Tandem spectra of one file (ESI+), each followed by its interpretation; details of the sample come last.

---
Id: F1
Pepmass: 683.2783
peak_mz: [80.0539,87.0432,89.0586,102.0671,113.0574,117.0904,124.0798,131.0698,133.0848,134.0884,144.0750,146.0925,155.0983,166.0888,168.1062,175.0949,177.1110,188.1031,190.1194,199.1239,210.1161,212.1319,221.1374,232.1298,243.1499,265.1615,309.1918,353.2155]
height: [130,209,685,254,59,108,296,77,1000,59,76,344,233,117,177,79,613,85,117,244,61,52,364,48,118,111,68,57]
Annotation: Small ions: 89.0586 C4H9O2+, 87.0432 C4H7O2+. Retention time: 4.7 min.

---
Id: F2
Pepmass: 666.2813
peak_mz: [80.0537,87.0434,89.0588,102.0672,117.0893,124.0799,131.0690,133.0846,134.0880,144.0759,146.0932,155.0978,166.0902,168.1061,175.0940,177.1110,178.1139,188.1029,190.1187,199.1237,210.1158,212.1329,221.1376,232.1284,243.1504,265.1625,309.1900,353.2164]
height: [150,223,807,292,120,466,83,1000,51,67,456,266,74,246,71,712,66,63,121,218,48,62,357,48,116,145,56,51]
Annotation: Small ions: 144.0759 C5H10N3O2+, 89.0588 C4H9O2+, 87.0434 C4H7O2+. Retention time: 4.7 min.

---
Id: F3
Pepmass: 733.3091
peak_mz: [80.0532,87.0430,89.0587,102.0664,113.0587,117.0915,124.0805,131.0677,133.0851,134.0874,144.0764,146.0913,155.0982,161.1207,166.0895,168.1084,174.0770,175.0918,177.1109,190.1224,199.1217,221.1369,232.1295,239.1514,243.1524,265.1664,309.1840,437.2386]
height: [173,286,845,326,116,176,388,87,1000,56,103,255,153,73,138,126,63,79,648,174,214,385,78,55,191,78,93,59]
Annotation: Small ions: 146.0913 C5H12N3O2+, 117.0915 C6H13O2+, 89.0587 C4H9O2+, 87.0430 C4H7O2+. Retention time: 4.7 min.

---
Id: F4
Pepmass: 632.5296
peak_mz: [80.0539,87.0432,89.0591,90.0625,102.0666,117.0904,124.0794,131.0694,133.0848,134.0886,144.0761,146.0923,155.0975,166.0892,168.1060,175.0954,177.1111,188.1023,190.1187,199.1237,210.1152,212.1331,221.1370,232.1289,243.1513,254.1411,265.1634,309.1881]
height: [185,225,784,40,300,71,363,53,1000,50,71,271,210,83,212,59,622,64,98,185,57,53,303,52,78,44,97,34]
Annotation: Small ions: 144.0761 C5H10N3O2+, 89.0591 C4H9O2+, 87.0432 C4H7O2+. Retention time: 4.7 min.

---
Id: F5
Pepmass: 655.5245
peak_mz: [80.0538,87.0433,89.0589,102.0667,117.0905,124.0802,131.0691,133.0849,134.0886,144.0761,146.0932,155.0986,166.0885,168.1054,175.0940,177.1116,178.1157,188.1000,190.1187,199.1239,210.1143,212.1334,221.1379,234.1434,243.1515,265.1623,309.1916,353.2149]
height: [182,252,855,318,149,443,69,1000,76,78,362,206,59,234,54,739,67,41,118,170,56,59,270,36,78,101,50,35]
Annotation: Ion formula probably C37H71N2O7+. The call may need more than this one scan. Confidence 0.55. Retention time: 4.7 min.
Structure candidates for C37H70N2O7 [M+H]+, most likely first: CC(C)CCCCCCCCCCCC(=O)OC(CCCCCCCCCCCC(C)C)CC(=O)NCC(=O)NC(CO)C(=O)O: 0.17 | NAGlySer 15:0/17:0, CCCCCCCCCCCCCCC(=O)OC(CCCCCCCC)CCCCCCCC(=O)NCC(=O)NC(CO)C(=O)O: 0.06 | none of these: 0.77
Assigned peaks: 87.0433 = C4H7O2+ | 117.0905 = C6H13O2+ | 265.1623 = C12H25O6+ | 309.1916 = C14H29O7+

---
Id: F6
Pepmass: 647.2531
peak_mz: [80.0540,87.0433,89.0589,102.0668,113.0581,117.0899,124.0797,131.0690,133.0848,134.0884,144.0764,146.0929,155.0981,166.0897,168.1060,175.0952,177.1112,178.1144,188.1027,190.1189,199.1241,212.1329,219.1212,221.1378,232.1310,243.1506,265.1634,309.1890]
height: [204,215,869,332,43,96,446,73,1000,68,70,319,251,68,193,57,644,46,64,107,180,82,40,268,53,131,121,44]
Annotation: Small ions: 89.0589 C4H9O2+, 87.0433 C4H7O2+. Retention time: 4.6 min.

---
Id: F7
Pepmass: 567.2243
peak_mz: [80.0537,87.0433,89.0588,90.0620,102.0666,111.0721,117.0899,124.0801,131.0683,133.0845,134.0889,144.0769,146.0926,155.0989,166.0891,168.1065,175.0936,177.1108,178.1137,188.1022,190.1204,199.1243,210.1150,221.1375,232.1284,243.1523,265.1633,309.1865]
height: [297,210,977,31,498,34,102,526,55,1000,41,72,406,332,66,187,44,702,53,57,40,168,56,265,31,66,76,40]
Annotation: Small ions: 89.0588 C4H9O2+, 87.0433 C4H7O2+. Retention time: 4.6 min.

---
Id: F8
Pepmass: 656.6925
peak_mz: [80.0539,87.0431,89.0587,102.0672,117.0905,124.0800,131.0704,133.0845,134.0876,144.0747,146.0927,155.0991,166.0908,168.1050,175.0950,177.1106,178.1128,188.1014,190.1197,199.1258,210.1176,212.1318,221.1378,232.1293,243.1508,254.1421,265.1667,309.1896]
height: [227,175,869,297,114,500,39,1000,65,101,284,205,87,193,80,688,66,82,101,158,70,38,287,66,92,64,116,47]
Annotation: Small ions: 89.0587 C4H9O2+, 87.0431 C4H7O2+. Retention time: 4.7 min.

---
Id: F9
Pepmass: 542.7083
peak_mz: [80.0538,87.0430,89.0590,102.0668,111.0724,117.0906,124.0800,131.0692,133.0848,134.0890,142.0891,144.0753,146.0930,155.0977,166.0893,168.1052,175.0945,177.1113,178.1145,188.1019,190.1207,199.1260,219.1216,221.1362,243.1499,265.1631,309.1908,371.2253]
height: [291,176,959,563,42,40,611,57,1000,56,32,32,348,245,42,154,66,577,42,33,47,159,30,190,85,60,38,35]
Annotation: Small ions: 89.0590 C4H9O2+, 87.0430 C4H7O2+. Retention time: 4.6 min.

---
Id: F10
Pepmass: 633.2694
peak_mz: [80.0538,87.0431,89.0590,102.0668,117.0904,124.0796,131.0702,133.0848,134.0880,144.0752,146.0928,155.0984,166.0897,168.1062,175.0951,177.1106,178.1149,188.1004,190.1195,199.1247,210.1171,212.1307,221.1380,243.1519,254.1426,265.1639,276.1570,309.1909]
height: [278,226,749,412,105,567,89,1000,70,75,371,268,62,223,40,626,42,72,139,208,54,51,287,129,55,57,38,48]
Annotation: Small ions: 89.0590 C4H9O2+, 87.0431 C4H7O2+. Retention time: 4.7 min.

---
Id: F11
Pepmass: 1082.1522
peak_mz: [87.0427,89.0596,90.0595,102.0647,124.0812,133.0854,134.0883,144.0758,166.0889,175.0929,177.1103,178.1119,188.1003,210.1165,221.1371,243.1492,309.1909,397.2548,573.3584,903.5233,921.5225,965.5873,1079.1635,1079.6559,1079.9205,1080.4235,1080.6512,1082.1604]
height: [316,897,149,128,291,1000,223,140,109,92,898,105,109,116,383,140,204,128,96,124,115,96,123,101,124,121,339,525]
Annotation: Small ions: 144.0758 C5H10N3O2+, 89.0596 C4H9O2+. Retention time: 4.6 min.

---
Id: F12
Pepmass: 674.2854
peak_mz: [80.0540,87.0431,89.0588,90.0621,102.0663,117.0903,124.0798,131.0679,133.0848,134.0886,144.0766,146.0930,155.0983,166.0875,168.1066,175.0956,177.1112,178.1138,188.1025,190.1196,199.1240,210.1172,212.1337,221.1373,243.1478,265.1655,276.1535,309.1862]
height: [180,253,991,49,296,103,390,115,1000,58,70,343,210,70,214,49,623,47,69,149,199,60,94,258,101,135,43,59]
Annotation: Small ions: 89.0588 C4H9O2+, 87.0431 C4H7O2+. Retention time: 4.7 min.

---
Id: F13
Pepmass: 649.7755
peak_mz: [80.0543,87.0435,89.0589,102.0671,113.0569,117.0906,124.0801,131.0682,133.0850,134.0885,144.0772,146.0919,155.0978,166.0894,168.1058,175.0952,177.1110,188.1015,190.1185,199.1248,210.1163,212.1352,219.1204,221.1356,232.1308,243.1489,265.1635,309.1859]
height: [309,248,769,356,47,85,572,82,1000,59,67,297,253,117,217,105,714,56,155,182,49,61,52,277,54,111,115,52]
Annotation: Small ions: 89.0589 C4H9O2+, 87.0435 C4H7O2+. Retention time: 4.7 min.

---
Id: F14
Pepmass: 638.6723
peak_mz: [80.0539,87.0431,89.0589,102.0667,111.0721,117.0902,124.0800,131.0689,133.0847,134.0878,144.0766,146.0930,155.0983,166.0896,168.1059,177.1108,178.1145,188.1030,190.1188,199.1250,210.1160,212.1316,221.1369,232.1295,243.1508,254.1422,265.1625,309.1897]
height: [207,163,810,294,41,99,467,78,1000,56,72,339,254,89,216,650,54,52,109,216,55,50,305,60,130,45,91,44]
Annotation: Small ions: 89.0589 C4H9O2+, 87.0431 C4H7O2+. Retention time: 4.6 min.

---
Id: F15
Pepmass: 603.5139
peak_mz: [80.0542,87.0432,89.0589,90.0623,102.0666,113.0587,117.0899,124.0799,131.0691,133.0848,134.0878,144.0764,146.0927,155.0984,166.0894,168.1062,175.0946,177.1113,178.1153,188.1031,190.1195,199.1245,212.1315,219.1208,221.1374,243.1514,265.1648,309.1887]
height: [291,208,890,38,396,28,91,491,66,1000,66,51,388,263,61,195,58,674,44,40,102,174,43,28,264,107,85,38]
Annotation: Small ions: 89.0589 C4H9O2+, 87.0432 C4H7O2+. Retention time: 4.6 min.

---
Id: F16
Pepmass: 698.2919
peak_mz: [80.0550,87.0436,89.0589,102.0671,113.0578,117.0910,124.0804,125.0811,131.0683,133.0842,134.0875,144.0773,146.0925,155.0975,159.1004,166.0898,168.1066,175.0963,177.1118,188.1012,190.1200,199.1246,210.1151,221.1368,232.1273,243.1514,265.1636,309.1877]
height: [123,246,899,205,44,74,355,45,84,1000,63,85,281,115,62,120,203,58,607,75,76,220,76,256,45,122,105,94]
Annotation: Small ions: 117.0910 C6H13O2+, 89.0589 C4H9O2+, 87.0436 C4H7O2+. Retention time: 4.7 min.

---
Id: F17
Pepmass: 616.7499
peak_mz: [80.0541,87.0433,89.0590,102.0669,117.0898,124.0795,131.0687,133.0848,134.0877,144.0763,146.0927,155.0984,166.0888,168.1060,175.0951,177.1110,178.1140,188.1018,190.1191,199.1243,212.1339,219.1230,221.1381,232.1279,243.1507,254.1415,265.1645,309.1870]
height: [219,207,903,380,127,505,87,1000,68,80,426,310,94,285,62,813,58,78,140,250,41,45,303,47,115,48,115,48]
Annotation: Small ions: 89.0590 C4H9O2+, 87.0433 C4H7O2+. Retention time: 4.7 min.

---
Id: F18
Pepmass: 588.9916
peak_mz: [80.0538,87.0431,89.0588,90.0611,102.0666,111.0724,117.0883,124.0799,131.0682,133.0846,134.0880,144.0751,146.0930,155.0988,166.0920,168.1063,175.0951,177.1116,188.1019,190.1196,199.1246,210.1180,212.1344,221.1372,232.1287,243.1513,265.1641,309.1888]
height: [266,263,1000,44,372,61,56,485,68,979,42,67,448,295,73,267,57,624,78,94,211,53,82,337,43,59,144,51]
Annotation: Small ions: 89.0588 C4H9O2+, 87.0431 C4H7O2+. Retention time: 4.7 min.

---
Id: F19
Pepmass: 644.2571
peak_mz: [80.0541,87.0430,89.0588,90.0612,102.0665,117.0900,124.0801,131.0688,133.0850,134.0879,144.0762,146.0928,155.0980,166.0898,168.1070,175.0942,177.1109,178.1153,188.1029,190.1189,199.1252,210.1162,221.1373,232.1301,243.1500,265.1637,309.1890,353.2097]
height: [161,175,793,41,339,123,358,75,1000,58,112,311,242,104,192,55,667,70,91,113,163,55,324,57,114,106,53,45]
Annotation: Small ions: 89.0588 C4H9O2+, 87.0430 C4H7O2+. Retention time: 4.7 min.

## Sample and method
Source: Homo sapiens
MS platform: maXis
Study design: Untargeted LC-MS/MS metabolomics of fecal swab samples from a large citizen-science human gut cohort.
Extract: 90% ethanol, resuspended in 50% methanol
Clinical group: unhealthy (not otherwise specified)
Material: feces
Dataset: AmericanGut3K dataset
